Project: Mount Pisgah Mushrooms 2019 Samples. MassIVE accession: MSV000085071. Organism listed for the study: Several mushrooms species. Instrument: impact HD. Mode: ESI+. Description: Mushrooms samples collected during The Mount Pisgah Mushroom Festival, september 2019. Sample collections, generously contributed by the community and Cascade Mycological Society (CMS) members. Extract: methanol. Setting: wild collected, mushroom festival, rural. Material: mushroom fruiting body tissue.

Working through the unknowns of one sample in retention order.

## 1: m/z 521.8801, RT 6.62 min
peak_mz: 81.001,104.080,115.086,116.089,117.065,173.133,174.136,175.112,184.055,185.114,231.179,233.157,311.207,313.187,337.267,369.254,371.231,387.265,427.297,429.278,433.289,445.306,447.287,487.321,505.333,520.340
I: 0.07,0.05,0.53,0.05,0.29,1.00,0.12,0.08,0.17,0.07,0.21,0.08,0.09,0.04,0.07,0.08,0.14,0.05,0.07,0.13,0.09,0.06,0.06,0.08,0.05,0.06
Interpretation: Low-mass fragments fit 173.133 C13H17+, 115.086 C5H11N2O+.

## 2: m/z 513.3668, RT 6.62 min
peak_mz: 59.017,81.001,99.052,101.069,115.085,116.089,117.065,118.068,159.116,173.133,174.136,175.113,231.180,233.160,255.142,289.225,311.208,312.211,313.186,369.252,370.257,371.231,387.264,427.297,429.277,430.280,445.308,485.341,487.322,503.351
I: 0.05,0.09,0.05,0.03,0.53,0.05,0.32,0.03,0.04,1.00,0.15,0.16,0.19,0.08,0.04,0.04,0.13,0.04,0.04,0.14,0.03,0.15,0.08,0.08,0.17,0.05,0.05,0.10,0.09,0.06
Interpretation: Low-mass fragments fit 173.133 C13H17+, 117.065 C4H9N2O2+.

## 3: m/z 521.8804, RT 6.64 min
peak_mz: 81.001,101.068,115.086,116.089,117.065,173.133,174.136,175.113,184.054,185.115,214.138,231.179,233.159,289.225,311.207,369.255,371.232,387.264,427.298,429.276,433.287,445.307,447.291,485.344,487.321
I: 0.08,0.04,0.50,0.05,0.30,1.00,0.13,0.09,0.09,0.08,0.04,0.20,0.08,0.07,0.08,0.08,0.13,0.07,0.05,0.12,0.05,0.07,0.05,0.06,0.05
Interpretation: Low-mass fragments fit 173.133 C13H17+, 117.065 C4H9N2O2+, 115.086 C5H11N2O+.

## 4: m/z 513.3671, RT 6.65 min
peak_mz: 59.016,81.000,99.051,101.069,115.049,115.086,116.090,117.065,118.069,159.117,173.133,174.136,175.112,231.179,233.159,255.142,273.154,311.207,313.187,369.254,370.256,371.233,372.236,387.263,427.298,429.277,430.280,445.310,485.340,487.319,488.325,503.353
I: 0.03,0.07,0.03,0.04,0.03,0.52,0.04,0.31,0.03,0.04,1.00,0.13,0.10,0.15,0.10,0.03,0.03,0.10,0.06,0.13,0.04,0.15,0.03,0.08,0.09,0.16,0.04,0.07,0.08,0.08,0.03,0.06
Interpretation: Low-mass fragments fit 173.133 C13H17+, 117.065 C4H9N2O2+.

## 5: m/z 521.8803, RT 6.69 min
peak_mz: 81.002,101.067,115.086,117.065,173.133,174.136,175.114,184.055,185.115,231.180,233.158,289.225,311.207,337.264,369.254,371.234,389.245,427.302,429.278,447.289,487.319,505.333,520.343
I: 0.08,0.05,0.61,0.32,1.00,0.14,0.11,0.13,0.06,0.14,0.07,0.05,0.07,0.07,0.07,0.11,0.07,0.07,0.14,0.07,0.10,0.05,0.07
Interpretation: Low-mass fragments fit 173.133 C13H17+, 117.065 C4H9N2O2+, 115.086 C5H11N2O+.

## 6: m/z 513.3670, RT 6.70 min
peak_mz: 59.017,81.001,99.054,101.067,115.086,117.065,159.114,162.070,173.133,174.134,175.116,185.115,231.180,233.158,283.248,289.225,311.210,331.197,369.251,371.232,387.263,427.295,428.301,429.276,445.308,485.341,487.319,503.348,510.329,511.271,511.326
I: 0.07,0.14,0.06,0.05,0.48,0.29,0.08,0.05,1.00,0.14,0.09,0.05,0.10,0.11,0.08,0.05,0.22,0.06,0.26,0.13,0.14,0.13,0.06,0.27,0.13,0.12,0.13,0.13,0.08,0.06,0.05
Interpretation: Low-mass fragments fit 173.133 C13H17+, 117.065 C4H9N2O2+, 115.086 C5H11N2O+, 99.054 C4H7N2O+.

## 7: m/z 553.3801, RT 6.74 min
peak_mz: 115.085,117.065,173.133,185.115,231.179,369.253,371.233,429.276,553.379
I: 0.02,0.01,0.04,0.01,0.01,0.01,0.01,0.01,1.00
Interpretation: Low-mass fragments fit 173.133 C13H17+, 117.065 C4H9N2O2+.

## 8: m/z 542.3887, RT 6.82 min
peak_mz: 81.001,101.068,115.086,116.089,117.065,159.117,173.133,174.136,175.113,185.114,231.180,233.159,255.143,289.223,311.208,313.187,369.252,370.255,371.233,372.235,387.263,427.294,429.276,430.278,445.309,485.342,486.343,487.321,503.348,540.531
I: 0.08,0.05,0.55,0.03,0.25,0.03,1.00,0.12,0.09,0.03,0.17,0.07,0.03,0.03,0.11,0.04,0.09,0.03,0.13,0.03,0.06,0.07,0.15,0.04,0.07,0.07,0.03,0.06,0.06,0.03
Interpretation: Low-mass fragments fit 173.133 C13H17+, 117.065 C4H9N2O2+, 115.086 C5H11N2O+.

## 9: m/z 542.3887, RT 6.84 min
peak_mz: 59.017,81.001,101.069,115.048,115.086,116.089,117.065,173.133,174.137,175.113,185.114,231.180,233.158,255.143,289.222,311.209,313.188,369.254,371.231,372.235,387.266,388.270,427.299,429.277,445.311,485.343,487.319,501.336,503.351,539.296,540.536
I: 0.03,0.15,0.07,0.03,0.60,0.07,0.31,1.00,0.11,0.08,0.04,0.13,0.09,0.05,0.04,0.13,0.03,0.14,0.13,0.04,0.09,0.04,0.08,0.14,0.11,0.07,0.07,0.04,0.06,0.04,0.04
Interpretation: Low-mass fragments fit 173.133 C13H17+, 115.086 C5H11N2O+.

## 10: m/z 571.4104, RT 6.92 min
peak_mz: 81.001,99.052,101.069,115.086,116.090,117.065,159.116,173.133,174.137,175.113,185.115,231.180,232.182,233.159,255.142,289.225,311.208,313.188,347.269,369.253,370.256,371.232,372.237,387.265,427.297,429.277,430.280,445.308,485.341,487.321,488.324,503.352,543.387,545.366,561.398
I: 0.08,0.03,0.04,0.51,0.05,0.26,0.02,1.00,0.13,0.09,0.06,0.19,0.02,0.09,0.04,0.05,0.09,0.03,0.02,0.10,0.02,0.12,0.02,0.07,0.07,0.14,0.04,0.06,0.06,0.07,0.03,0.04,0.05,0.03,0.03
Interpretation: Low-mass fragments fit 173.133 C13H17+, 117.065 C4H9N2O2+, 115.086 C5H11N2O+.

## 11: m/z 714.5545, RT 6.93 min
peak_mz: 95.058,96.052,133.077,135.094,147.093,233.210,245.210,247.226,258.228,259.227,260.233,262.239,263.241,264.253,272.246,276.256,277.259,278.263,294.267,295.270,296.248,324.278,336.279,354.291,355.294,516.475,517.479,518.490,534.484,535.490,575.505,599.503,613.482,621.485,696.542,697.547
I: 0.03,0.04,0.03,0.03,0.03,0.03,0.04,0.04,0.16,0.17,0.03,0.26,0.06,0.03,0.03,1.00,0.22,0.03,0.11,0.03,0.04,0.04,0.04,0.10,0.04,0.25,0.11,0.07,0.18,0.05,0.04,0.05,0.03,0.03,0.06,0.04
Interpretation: Best ion formula, uncertain: C40H76NO9+.

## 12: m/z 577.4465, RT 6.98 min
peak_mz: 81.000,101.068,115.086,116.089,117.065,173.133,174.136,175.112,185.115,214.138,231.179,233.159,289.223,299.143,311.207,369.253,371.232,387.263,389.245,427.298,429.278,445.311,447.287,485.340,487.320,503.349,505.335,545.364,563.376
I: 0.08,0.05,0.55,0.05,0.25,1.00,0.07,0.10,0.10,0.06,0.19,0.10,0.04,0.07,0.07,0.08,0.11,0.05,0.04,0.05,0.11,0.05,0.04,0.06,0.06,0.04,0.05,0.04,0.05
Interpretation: Low-mass fragments fit 173.133 C13H17+, 117.065 C4H9N2O2+, 115.086 C5H11N2O+.

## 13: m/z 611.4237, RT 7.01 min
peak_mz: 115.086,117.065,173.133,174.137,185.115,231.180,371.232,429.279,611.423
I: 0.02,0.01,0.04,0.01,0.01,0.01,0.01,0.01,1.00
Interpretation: Low-mass fragments fit 173.133 C13H17+, 117.065 C4H9N2O2+.

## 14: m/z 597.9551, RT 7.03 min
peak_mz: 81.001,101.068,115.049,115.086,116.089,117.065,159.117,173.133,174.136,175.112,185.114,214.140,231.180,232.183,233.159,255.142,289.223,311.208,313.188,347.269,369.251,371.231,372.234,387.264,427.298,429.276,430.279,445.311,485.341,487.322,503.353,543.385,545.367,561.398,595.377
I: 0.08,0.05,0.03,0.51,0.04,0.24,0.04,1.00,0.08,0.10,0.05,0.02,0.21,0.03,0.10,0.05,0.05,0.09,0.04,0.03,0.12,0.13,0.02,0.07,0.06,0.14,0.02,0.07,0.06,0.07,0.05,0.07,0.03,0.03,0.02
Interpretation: Low-mass fragments fit 173.133 C13H17+, 117.065 C4H9N2O2+.

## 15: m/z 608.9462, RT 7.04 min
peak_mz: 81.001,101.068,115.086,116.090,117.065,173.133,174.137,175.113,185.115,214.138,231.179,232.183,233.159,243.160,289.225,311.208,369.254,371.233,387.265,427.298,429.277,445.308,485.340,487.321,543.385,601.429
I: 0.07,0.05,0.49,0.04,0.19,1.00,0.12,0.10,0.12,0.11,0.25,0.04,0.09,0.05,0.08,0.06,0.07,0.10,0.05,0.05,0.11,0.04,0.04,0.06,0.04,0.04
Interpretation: Low-mass fragments fit 173.133 C13H17+, 117.065 C4H9N2O2+, 115.086 C5H11N2O+.

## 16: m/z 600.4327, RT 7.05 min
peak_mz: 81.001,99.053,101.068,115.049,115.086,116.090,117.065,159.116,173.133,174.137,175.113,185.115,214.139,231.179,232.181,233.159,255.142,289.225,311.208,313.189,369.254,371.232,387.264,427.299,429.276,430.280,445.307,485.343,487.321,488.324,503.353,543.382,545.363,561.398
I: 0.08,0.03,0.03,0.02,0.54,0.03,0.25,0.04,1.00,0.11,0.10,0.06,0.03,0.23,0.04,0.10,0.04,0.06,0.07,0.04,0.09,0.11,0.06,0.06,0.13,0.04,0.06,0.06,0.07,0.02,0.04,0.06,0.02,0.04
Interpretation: Low-mass fragments fit 173.133 C13H17+, 115.086 C5H11N2O+.
